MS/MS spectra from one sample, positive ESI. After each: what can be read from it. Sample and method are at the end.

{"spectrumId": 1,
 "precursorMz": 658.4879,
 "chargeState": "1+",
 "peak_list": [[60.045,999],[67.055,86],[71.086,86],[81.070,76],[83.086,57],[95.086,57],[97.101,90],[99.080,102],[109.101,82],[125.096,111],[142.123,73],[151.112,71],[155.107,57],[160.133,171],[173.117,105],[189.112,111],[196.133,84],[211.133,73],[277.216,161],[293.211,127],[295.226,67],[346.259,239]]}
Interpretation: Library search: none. Formula candidates: C36H68NO9+ (score 0.67, explains 100%). Assuming C36H68NO9+: assigned ions: 346.259 C18H36NO5+, 295.226 C18H31O3+, 293.211 C18H29O3+, 277.216 C18H29O2+, 211.133 C12H19O3+, 196.133 C11H18NO2+, 189.112 C9H17O4+, 173.117 C9H17O3+, 160.133 C8H18NO2+, 155.107 C9H15O2+, 151.112 C10H15O+, 125.096 C8H13O+, 109.101 C8H13+, 99.080 C6H11O+, 97.101 C7H13+, 95.086 C7H11+, 83.086 C6H11+, 81.070 C6H9+, 71.086 C5H11+, 67.055 C5H7+. It comes off at 316 s.

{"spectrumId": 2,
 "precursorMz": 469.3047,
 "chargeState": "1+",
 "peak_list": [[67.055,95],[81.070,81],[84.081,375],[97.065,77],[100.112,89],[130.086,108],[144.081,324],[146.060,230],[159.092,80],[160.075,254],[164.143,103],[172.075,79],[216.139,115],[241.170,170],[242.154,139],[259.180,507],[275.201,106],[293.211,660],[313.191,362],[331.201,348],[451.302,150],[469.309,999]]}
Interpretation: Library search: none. Formula candidates: C28H41N2O4+ (score 0.09, explains 92%). Low-mass fragments fit 164.143 C11H18N+, 159.092 C10H11N2+, 144.081 C10H10N+, 130.086 C6H12NO2+, 100.112 C6H14N+, 97.065 C6H9O+, 84.081 C5H10N+, 81.070 C6H9+, 67.055 C5H7+. It comes off at 290 s.

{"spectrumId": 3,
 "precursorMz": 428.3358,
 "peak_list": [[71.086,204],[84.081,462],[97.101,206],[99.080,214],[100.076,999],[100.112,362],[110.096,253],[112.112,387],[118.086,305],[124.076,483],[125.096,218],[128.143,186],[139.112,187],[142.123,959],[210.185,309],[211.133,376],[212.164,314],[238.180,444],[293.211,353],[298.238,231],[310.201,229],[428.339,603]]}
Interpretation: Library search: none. Formula candidates: C24H46NO5+ (score 0.35, explains 91%). Low-mass fragments fit 142.123 C8H16NO+, 139.112 C9H15O+, 128.143 C8H18N+, 125.096 C8H13O+, 124.076 C7H10NO+, 118.086 C5H12NO2+, 112.112 C7H14N+, 110.096 C7H12N+, 100.112 C6H14N+, 100.076 C5H10NO+, 99.080 C6H11O+, 97.101 C7H13+, 84.081 C5H10N+, 71.086 C5H11+. It comes off at 277 s.

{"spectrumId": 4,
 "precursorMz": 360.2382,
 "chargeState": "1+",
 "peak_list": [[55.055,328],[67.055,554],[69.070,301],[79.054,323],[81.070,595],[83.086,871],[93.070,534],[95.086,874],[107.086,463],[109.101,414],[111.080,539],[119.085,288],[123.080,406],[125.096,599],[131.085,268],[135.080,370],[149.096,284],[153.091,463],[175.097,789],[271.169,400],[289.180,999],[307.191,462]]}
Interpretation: Ion formula probably C18H34NO6+. Confidence 0.74. It comes off at 300 s.
Peak formulas, by exact mass: 307.191 = C18H27O4+ (loss of 2 H2O + NH3); 289.180 = C18H25O3+ (loss of H9NO3); 271.169 = C18H23O2+ (loss of H11NO4); 175.097 = C8H15O4+ (loss of C10H19NO2); 153.091 = C9H13O2+; 149.096 = C10H13O+; 135.080 = C9H11O+; 131.085 = C10H11+; 125.096 = C8H13O+; 123.080 = C8H11O+; 119.085 = C9H11+; 111.080 = C7H11O+; 109.101 = C8H13+; 107.086 = C8H11+; 95.086 = C7H11+; 93.070 = C7H9+; 83.086 = C6H11+; 81.070 = C6H9+; 79.054 = C6H7+; 69.070 = C5H9+; 67.055 = C5H7+; 55.055 = C4H7+

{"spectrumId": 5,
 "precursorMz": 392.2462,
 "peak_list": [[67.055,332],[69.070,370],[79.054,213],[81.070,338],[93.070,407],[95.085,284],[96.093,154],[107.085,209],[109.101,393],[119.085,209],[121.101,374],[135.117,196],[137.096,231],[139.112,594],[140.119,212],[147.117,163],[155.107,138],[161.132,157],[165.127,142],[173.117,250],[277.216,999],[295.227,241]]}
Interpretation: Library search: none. Formula candidates: C19H38NO5S+ (score 0.87, explains 100%); C22H35ClN3O+ (score 0.08, explains 91%). The first would be C19H37NO5S as [M+H]+. Assuming C19H38NO5S+: fragments: 295.227 C18H31O3+, 277.216 C18H29O2+, 173.117 C9H17O3+, 165.127 C11H17O+, 161.132 C12H17+, 155.107 C9H15O2+, 147.117 C11H15+, 139.112 C9H15O+, 137.096 C9H13O+, 135.117 C10H15+, 119.085 C9H11+, 109.101 C8H13+, 107.085 C8H11+, 95.085 C7H11+, 93.070 C7H9+, 81.070 C6H9+, 79.054 C6H7+, 69.070 C5H9+, 67.055 C5H7+. It comes off at 352 s.

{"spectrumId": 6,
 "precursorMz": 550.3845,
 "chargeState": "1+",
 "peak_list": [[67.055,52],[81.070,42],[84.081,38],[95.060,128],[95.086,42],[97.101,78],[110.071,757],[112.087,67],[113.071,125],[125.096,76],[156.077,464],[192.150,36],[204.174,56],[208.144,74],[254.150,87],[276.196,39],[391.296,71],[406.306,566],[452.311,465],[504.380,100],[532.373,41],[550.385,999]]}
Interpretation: Ion C30H52N3O6+, likely [M+H]+ of C30H51N3O6; structure open. Confidence 0.84. It comes off at 315 s.
Peak formulas, by exact mass: 550.385 = C30H52N3O6+ (precursor); 532.373 = C30H50N3O5+ (loss of H2O); 504.380 = C29H50N3O4+ (loss of CH2O2); 452.311 = C24H42N3O5+ (loss of C6H10O); 406.306 = C23H40N3O3+ (loss of C7H12O3); 391.296 = C23H39N2O3+ (loss of C7H13NO3); 276.196 = C17H26NO2+; 254.150 = C12H20N3O3+; 208.144 = C11H18N3O+; 204.174 = C14H22N+; 192.150 = C11H18N3+; 156.077 = C6H10N3O2+; 125.096 = C8H13O+; 113.071 = C5H9N2O+; 112.087 = C5H10N3+; 110.071 = C5H8N3+; 97.101 = C7H13+; 95.086 = C7H11+; 95.060 = C5H7N2+; 84.081 = C5H10N+; 81.070 = C6H9+; 67.055 = C5H7+

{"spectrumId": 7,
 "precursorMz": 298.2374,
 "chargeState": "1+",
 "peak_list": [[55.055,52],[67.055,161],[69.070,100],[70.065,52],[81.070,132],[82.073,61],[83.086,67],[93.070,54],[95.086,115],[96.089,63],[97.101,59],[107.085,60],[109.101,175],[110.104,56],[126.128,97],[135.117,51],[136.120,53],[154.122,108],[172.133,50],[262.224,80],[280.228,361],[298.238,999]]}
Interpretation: Ion formula probably C17H32NO3+. Confidence 0.80. It comes off at 341 s.
Peak formulas, by exact mass: 298.238 = C17H32NO3+ (precursor); 172.133 = C9H18NO2+ (loss of C8H14O); 154.122 = C9H16NO+ (loss of C8H16O2); 135.117 = C10H15+ (loss of C7H17NO3); 126.128 = C8H16N+ (loss of C9H16O3); 109.101 = C8H13+ (loss of C9H19NO3); 107.085 = C8H11+ (loss of C9H21NO3); 97.101 = C7H13+; 95.086 = C7H11+; 93.070 = C7H9+; 83.086 = C6H11+; 81.070 = C6H9+; 70.065 = C4H8N+; 69.070 = C5H9+; 67.055 = C5H7+; 55.055 = C4H7+

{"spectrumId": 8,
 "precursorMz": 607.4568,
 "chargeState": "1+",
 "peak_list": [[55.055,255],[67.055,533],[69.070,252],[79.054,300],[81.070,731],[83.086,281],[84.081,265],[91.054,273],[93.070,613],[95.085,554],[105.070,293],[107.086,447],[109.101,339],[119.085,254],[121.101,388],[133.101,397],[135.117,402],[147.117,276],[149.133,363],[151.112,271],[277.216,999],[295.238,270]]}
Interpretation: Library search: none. No formula scored well. Low-mass fragments fit 151.112 C10H15O+, 149.133 C11H17+, 147.117 C11H15+, 135.117 C10H15+, 119.085 C9H11+, 109.101 C8H13+, 107.086 C8H11+, 105.070 C8H9+, 95.085 C7H11+, 93.070 C7H9+, 91.054 C7H7+, 84.081 C5H10N+, 83.086 C6H11+, 81.070 C6H9+, 79.054 C6H7+, 69.070 C5H9+, 67.055 C5H7+, 55.055 C4H7+. It comes off at 333 s.

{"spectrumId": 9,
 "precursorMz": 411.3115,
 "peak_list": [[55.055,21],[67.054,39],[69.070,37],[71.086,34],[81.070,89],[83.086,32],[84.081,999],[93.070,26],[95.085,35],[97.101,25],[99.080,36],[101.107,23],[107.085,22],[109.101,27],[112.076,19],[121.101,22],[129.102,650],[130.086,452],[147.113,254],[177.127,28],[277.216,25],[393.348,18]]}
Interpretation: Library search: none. No formula scored well. Low-mass fragments fit 147.113 C6H15N2O2+, 130.086 C6H12NO2+, 129.102 C6H13N2O+, 84.081 C5H10N+, 81.070 C6H9+. It comes off at 372 s.

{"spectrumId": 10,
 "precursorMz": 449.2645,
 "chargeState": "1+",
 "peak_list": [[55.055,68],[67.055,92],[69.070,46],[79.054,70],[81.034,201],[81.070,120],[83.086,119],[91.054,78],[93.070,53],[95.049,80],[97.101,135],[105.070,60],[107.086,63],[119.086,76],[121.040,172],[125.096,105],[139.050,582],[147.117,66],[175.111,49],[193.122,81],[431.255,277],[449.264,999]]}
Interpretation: Ion formula probably C27H38NaO4+. This ion alone may not settle the call. Confidence 0.66. It comes off at 292 s.
Peak formulas, by exact mass: 449.264 = C27H38NaO4+ (precursor); 431.255 = C27H36NaO3+ (loss of H2O); 193.122 = C12H17O2+; 175.111 = C12H15O+; 147.117 = C11H15+; 125.096 = C8H13O+; 119.086 = C9H11+; 107.086 = C8H11+; 105.070 = C8H9+; 97.101 = C7H13+; 95.049 = C6H7O+; 93.070 = C7H9+; 91.054 = C7H7+; 83.086 = C6H11+; 81.070 = C6H9+; 81.034 = C5H5O+; 79.054 = C6H7+; 69.070 = C5H9+; 67.055 = C5H7+; 55.055 = C4H7+

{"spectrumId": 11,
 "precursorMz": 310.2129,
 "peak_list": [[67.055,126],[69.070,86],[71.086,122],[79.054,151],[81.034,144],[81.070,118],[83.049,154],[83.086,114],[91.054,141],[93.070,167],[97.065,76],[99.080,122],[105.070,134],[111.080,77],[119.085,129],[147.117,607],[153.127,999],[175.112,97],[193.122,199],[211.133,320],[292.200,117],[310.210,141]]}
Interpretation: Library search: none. No formula scored well. Low-mass fragments fit 153.127 C10H17O+, 147.117 C11H15+, 119.085 C9H11+, 111.080 C7H11O+, 105.070 C8H9+, 99.080 C6H11O+, 97.065 C6H9O+, 93.070 C7H9+, 91.054 C7H7+, 83.086 C6H11+, 83.049 C5H7O+, 81.070 C6H9+, 81.034 C5H5O+, 79.054 C6H7+, 71.086 C5H11+, 69.070 C5H9+, 67.055 C5H7+. It comes off at 331 s.

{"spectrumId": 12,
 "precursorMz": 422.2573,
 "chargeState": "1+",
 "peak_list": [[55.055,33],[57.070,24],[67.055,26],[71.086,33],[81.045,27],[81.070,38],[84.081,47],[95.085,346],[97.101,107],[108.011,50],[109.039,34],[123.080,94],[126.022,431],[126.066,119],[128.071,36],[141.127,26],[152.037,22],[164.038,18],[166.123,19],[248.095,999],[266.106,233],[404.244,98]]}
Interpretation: Ion formula probably C20H40NO6S+. A better scan would help confirm this. Confidence 0.70. It comes off at 284 s.
Peak formulas, by exact mass: 266.106 = C10H20NO5S+ (loss of C10H20O); 248.095 = C10H18NO4S+ (loss of C10H22O2); 126.022 = C2H8NO3S+; 123.080 = C8H11O+; 108.011 = C2H6NO2S+; 97.101 = C7H13+; 95.085 = C7H11+; 84.081 = C5H10N+

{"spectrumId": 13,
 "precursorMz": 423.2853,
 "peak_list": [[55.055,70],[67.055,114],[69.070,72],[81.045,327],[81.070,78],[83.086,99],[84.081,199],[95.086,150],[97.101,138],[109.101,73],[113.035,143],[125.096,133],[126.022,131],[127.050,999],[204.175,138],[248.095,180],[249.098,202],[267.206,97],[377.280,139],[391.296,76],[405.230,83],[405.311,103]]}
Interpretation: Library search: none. Formula candidates: C23H39N2O5+ (score 0.89, explains 81%). The first would be C23H38N2O5 as [M+H]+. Assuming C23H39N2O5+: main product ions: 377.280 C22H37N2O3+, 267.206 C15H27N2O2+, 204.175 C14H22N+, 127.050 C5H7N2O2+, 125.096 C8H13O+, 113.035 C4H5N2O2+, 109.101 C8H13+, 97.101 C7H13+, 95.086 C7H11+, 84.081 C5H10N+, 83.086 C6H11+, 81.070 C6H9+, 81.045 C4H5N2+, 69.070 C5H9+, 67.055 C5H7+, 55.055 C4H7+. Losses from the precursor: CH2O2 to 377.280. It comes off at 285 s.

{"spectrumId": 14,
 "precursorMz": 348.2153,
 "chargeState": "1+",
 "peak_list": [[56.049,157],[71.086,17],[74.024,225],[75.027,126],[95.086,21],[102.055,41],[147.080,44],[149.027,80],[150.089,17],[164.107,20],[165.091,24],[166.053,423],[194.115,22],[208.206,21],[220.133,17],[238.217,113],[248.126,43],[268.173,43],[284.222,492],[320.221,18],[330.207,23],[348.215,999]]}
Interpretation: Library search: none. No formula scored well. Low-mass fragments fit 102.055 C4H8NO2+, 74.024 C2H4NO2+, 56.049 C3H6N+. It comes off at 319 s.

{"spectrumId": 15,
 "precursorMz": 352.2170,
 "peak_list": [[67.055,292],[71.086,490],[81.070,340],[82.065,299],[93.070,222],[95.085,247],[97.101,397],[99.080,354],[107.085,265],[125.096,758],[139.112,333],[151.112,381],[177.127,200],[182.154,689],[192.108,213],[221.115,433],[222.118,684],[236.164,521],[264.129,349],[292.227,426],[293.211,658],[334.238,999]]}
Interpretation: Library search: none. No formula scored well. Low-mass fragments fit 151.112 C10H15O+, 139.112 C9H15O+, 125.096 C8H13O+, 107.085 C8H11+, 99.080 C6H11O+, 97.101 C7H13+, 95.085 C7H11+, 93.070 C7H9+, 82.065 C5H8N+, 81.070 C6H9+, 71.086 C5H11+, 67.055 C5H7+. It comes off at 353 s.

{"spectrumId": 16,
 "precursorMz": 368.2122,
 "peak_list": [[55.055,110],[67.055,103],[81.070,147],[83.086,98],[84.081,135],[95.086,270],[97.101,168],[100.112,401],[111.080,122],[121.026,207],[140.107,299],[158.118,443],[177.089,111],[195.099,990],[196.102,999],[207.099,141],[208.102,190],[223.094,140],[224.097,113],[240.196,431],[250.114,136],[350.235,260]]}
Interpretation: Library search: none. No formula scored well. Low-mass fragments fit 158.118 C8H16NO2+, 140.107 C8H14NO+, 111.080 C7H11O+, 100.112 C6H14N+, 97.101 C7H13+, 95.086 C7H11+, 84.081 C5H10N+, 83.086 C6H11+, 81.070 C6H9+, 67.055 C5H7+. It comes off at 302 s.

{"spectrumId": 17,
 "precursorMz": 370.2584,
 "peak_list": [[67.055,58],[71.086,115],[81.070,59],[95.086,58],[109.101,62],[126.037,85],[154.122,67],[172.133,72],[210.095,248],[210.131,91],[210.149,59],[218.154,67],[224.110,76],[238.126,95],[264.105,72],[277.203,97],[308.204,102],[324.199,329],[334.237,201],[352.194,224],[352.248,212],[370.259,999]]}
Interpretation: The ion is C20H36NO5+. A better scan would help confirm this. Confidence 0.97. It comes off at 292 s.
Peak formulas, by exact mass: 370.259 = C20H36NO5+ (precursor); 352.248 = C20H34NO4+ (loss of H2O); 334.237 = C20H32NO3+ (loss of 2 H2O); 277.203 = C17H27NO2+•; 210.149 = C12H20NO2+ (loss of C8H16O3); 172.133 = C9H18NO2+ (loss of C11H18O3); 154.122 = C9H16NO+; 109.101 = C8H13+; 95.086 = C7H11+; 81.070 = C6H9+; 71.086 = C5H11+; 67.055 = C5H7+

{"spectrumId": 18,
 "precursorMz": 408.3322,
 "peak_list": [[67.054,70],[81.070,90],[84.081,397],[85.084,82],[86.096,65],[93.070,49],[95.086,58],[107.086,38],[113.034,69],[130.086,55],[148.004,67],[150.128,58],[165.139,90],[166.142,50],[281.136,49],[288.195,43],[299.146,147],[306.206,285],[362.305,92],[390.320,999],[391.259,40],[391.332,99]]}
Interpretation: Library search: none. No formula scored well. Low-mass fragments fit 165.139 C10H17N2+, 150.128 C10H16N+, 130.086 C6H12NO2+, 113.034 C4H5N2O2+, 95.086 C7H11+, 86.096 C5H12N+, 84.081 C5H10N+, 81.070 C6H9+, 67.054 C5H7+. It comes off at 306 s.

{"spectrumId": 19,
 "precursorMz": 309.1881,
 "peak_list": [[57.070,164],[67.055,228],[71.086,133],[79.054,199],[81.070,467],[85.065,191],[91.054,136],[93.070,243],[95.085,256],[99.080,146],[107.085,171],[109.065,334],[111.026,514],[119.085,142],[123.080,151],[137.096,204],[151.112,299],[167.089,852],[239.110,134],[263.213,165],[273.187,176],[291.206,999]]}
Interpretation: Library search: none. No formula scored well. Low-mass fragments fit 151.112 C10H15O+, 137.096 C9H13O+, 123.080 C8H11O+, 119.085 C9H11+, 109.065 C7H9O+, 107.085 C8H11+, 99.080 C6H11O+, 95.085 C7H11+, 93.070 C7H9+, 91.054 C7H7+, 85.065 C5H9O+, 81.070 C6H9+, 79.054 C6H7+, 71.086 C5H11+, 67.055 C5H7+, 57.070 C4H9+. It comes off at 289 s.

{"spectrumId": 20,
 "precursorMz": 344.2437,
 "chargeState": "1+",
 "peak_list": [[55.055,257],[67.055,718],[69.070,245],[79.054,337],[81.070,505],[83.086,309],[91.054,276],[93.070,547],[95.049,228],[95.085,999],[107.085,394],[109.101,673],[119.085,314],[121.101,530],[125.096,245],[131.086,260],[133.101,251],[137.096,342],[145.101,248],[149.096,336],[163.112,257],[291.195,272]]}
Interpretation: Tentatively the lipid FA 18:3;O3 (C18H30O5, [M+NH4]+). Confidence 0.56. It comes off at 344 s.
Peak formulas, by exact mass: 291.195 = C18H27O3+ (loss of 2 H2O + NH3); 163.112 = C11H15O+ (loss of C7H19NO4); 149.096 = C10H13O+ (loss of C8H21NO4); 145.101 = C11H13+ (loss of C7H21NO5); 137.096 = C9H13O+; 131.086 = C10H11+; 125.096 = C8H13O+; 119.085 = C9H11+; 109.101 = C8H13+; 107.085 = C8H11+; 95.085 = C7H11+; 95.049 = C6H7O+; 93.070 = C7H9+; 91.054 = C7H7+; 83.086 = C6H11+; 81.070 = C6H9+; 79.054 = C6H7+; 69.070 = C5H9+; 67.055 = C5H7+; 55.055 = C4H7+

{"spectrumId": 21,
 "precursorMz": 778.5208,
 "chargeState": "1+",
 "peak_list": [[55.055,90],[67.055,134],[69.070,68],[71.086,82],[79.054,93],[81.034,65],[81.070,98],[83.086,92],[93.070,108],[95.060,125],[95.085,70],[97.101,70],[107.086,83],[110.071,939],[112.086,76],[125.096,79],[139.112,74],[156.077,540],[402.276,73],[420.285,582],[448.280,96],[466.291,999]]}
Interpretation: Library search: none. No formula scored well. Low-mass fragments fit 156.077 C6H10N3O2+, 139.112 C9H15O+, 125.096 C8H13O+, 112.086 C5H10N3+, 110.071 C5H8N3+, 107.086 C8H11+, 97.101 C7H13+, 95.085 C7H11+, 95.060 C5H7N2+, 93.070 C7H9+, 83.086 C6H11+, 81.070 C6H9+, 81.034 C5H5O+, 79.054 C6H7+, 71.086 C5H11+, 69.070 C5H9+, 67.055 C5H7+. It comes off at 309 s.

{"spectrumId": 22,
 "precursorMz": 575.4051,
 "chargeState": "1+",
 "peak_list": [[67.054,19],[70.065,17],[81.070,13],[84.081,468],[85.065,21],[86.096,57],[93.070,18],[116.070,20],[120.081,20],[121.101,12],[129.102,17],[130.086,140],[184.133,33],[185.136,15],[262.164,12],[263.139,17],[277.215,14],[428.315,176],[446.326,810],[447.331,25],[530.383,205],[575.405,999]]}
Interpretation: Ion formula probably C33H55N2O6+. Confidence 0.67. It comes off at 278 s.
Peak formulas, by exact mass: 575.405 = C33H55N2O6+ (precursor); 530.383 = C32H52NO5+ (loss of CH3NO); 446.326 = C27H44NO4+ (loss of C6H11NO2); 428.315 = C27H42NO3+ (loss of C6H13NO3); 184.133 = C10H18NO2+; 130.086 = C6H12NO2+; 86.096 = C5H12N+; 84.081 = C5H10N+

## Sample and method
Source given for the study: environmental samples
Mass spectrometer: Q Exactive
Run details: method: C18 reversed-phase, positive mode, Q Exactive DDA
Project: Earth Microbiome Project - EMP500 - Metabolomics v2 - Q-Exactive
